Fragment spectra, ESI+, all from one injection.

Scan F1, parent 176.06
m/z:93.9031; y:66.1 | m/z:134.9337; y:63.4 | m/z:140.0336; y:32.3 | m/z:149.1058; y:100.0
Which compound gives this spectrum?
Reads as inorganic or metal-containing ion. This scan alone may not settle the call. (p = 0.78). RT = 18.5 min

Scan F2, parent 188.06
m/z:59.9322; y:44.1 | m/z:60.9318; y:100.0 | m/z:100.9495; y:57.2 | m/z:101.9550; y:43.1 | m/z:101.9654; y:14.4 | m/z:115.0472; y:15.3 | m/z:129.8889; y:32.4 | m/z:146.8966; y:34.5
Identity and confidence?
Reads as inorganic or metal-containing ion. This scan alone may not settle the call. (p = 0.78). RT = 18.5 min

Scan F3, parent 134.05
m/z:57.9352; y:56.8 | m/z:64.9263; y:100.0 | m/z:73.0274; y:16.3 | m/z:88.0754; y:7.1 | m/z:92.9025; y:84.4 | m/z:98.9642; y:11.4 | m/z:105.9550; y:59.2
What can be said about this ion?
Reads as inorganic or metal-containing ion. (p = 0.80). RT = 18.5 min

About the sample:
Sample origin: Mus musculus
Instrument: ABI Sciex 5600 TripleTOF
Preparation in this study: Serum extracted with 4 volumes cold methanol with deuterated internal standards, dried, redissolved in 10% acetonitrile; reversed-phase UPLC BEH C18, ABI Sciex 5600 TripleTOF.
Treatment: none (chow diet)
Material: serum
Genotype: Ahr heterozygous (Ahr+/-)
Run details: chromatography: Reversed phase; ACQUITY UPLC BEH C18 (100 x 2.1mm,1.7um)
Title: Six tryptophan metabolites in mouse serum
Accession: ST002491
